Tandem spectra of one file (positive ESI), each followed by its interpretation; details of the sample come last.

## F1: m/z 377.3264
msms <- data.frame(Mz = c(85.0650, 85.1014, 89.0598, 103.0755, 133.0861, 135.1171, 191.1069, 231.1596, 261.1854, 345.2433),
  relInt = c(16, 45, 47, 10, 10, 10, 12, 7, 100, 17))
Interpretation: The ion is C21H45O5+. This scan alone may not settle the call. tR 680 s.

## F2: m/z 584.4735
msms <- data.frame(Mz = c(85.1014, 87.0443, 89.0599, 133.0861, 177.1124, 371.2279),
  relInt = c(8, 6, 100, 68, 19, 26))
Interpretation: [M+NH4]+ of C30H62O9; a weak lead is CCCCCCCCCCCCCCOCCOCCOCCOCCOCCOCCOCCOCCO or something close to it. Class: Organooxygen compounds. tR 681 s.
Fragment ions: 85.1014 C6H13+; 87.0443 C4H7O2+; 89.0599 C4H9O2+; 133.0861 C6H13O3+; 177.1124 C8H17O4+; 371.2279 C16H35O9+
Candidates for C30H62O9 [M+NH4]+, with the chance of each: CCCCCCCCCCCCCCOCCOCCOCCOCCOCCOCCOCCOCCO 0.59; none of these 0.41

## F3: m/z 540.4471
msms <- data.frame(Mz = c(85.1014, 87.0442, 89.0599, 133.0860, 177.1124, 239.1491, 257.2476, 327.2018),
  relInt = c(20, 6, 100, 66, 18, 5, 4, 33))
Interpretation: [M+NH4]+ of C28H58O8; a weak lead is CCCCCCCCCCCCCCOCCOCCOCCOCCOCCOCCOCCO or something close to it. Class: Organooxygen compounds. tR 682 s.
Fragment ions: 85.1014 C6H13+; 87.0442 C4H7O2+; 239.1491 C10H23O6+; 257.2476 C16H33O2+; 327.2018 C14H31O8+
Candidates for C28H58O8 [M+NH4]+, with the chance of each: CCCCCCCCCCCCCCOCCOCCOCCOCCOCCOCCOCCO 0.37; none of these 0.63

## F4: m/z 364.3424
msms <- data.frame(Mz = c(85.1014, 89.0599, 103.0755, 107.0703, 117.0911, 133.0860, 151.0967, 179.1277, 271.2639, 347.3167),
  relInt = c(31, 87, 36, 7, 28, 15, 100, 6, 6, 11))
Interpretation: [M+NH4]+ of C20H42O4; a weak lead is 2-[2-(2-tetradecoxyethoxy)ethoxy]ethanol, CCCCCCCCCCCCCCOCCOCCOCCO or something close to it. Class: Organooxygen compounds. tR 682 s.
Fragment ions: 85.1014 C6H13+; 103.0755 C5H11O2+; 107.0703 C4H11O3+; 117.0911 C6H13O2+; 151.0967 C6H15O4+; 179.1277 C8H19O4+; 271.2639 C17H35O2+; 347.3167 C20H43O4+
Candidates for C20H42O4 [M+NH4]+, with the chance of each: 2-[2-(2-tetradecoxyethoxy)ethoxy]ethanol, CCCCCCCCCCCCCCOCCOCCOCCO 0.58; none of these 0.42

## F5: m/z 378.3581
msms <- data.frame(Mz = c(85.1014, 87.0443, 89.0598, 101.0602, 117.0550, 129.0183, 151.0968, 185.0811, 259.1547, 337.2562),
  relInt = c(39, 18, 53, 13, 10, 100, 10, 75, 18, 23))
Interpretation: Ion formula probably C21H48NO4+. This scan alone may not settle the call. tR 683 s.

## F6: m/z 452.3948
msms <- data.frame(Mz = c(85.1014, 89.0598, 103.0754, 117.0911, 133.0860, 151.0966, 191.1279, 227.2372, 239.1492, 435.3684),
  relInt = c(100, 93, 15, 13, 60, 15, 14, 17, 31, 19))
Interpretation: [M+NH4]+ of C24H50O6; a weak lead is CCCCCCCCCCCCCCOCCOCCOCCOCCOCCO or something close to it. Class: Organooxygen compounds. tR 684 s.
Fragment ions: 85.1014 C6H13+; 103.0754 C5H11O2+; 117.0911 C6H13O2+; 151.0966 C6H15O4+; 191.1279 C9H19O4+; 227.2372 C15H31O+; 239.1492 C10H23O6+; 435.3684 C24H51O6+
Candidates for C24H50O6 [M+NH4]+, with the chance of each: CCCCCCCCCCCCCCOCCOCCOCCOCCOCCO 0.66; none of these 0.34

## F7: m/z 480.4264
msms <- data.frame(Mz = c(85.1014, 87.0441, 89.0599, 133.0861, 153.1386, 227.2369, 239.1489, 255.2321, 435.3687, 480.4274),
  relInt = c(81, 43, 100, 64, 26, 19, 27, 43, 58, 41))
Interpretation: [M+NH4]+ of C26H54O6; a weak lead is 2-[2-[2-[2-(2-hexadecoxyethoxy)ethoxy]ethoxy]ethoxy]ethanol, CCCCCCCCCCCCCCCCOCCOCCOCCOCCOCCO or something close to it. Class: Organooxygen compounds. tR 685 s.
Fragment ions: 85.1014 C6H13+; 87.0441 C4H7O2+; 227.2369 C15H31O+; 239.1489 C10H23O6+; 255.2321 C16H31O2+; 435.3687 C24H51O6+; 480.4274 C26H58NO6+ (precursor)

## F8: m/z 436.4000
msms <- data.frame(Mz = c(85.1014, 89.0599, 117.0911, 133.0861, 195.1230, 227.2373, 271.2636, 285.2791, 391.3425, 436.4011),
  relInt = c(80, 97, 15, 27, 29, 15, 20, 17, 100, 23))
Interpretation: [M+NH4]+ of C24H50O5; a weak lead is 2-[2-[2-(2-hexadecoxyethoxy)ethoxy]ethoxy]ethanol, CCCCCCCCCCCCCCCCOCCOCCOCCOCCO or something close to it. Class: Organooxygen compounds. tR 686 s.
Fragment ions: 85.1014 C6H13+; 117.0911 C6H13O2+; 195.1230 C8H19O5+; 227.2373 C15H31O+; 391.3425 C22H47O5+; 436.4011 C24H54NO5+ (precursor)
Candidates for C24H50O5 [M+NH4]+, with the chance of each: 2-[2-[2-(2-hexadecoxyethoxy)ethoxy]ethoxy]ethanol, CCCCCCCCCCCCCCCCOCCOCCOCCOCCO 0.59; none of these 0.41

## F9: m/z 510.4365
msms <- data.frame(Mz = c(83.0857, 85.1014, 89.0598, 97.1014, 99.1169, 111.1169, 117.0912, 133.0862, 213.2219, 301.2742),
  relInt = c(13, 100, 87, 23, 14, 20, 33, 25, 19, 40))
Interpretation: [M+NH4]+ of C27H56O7; a weak lead is CCCCCCCCCCCCCCCOCCOCCOCCOCCOCCOCCO or something close to it. Class: Organooxygen compounds. tR 687 s.
Fragment ions: 83.0857 C6H11+; 85.1014 C6H13+; 97.1014 C7H13+; 99.1169 C7H15+; 111.1169 C8H15+; 117.0912 C6H13O2+; 213.2219 C14H29O+

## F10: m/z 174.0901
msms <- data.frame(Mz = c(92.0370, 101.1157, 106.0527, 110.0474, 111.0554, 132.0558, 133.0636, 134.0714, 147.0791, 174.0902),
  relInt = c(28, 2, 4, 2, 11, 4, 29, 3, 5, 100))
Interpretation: Mass differences fit HCN to 147.0791. Fragments with one fitting formula: 134.0714 C7H8N3+, 132.0558 C7H6N3+. No formula scored well. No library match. tR 688 s.

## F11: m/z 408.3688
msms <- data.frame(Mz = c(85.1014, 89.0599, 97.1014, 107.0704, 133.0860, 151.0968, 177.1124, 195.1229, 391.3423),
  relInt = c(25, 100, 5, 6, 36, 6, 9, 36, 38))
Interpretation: [M+NH4]+ of C22H46O5; a weak lead is 2-[2-[2-(2-tetradecoxyethoxy)ethoxy]ethoxy]ethanol, CCCCCCCCCCCCCCOCCOCCOCCOCCO or something close to it. Class: Organooxygen compounds. tR 688 s.
Fragment ions: 85.1014 C6H13+; 97.1014 C7H13+; 107.0704 C4H11O3+; 151.0968 C6H15O4+; 195.1229 C8H19O5+; 391.3423 C22H47O5+
Candidates for C22H46O5 [M+NH4]+, with the chance of each: 2-[2-[2-(2-tetradecoxyethoxy)ethoxy]ethoxy]ethanol, CCCCCCCCCCCCCCOCCOCCOCCOCCO 0.68; none of these 0.32

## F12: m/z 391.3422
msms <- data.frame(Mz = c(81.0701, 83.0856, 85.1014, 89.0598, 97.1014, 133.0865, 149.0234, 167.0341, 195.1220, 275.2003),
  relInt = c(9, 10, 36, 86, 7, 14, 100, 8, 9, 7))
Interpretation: The ion is C22H47O5+. Class: Organooxygen compounds. tR 689 s.
Fragment ions: 81.0701 C6H9+; 83.0856 C6H11+; 85.1014 C6H13+; 97.1014 C7H13+; 195.1220 C8H19O5+

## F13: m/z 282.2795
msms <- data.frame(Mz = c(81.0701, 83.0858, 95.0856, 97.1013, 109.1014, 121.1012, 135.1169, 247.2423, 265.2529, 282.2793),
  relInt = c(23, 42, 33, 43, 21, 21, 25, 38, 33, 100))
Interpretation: Tentatively the lipid FA 18:1 amide (C18H35NO, [M+H]+). tR 690 s.
Fragment ions: 81.0701 C6H9+; 83.0858 C6H11+; 95.0856 C7H11+; 97.1013 C7H13+; 109.1014 C8H13+; 121.1012 C9H13+; 135.1169 C10H15+; 247.2423 C18H31+; 265.2529 C18H33O+; 282.2793 C18H36NO+ (precursor)

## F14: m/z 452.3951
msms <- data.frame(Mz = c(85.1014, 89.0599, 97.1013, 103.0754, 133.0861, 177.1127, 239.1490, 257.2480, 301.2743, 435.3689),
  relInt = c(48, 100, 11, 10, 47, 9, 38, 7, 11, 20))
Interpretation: [M+NH4]+ of C24H50O6; a weak lead is CCCCCCCCCCCCCCOCCOCCOCCOCCOCCO or something close to it. Class: Organooxygen compounds. tR 690 s.
Fragment ions: 85.1014 C6H13+; 97.1013 C7H13+; 103.0754 C5H11O2+; 239.1490 C10H23O6+; 435.3689 C24H51O6+
Candidates for C24H50O6 [M+NH4]+, with the chance of each: CCCCCCCCCCCCCCOCCOCCOCCOCCOCCO 0.67; none of these 0.33

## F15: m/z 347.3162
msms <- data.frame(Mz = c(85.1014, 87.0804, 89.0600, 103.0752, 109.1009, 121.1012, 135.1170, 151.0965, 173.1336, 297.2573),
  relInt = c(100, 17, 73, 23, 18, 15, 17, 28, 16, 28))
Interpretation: Likely formula C20H42O4 ([M+H]+, ion C20H43O4+). tR 692 s.
Fragment ions: 85.1014 C6H13+; 87.0804 C5H11O+; 103.0752 C5H11O2+; 109.1009 C8H13+; 121.1012 C9H13+; 135.1170 C10H15+; 151.0965 C6H15O4+

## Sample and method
Source given for the study: environmental samples
MS platform: Q Exactive
Study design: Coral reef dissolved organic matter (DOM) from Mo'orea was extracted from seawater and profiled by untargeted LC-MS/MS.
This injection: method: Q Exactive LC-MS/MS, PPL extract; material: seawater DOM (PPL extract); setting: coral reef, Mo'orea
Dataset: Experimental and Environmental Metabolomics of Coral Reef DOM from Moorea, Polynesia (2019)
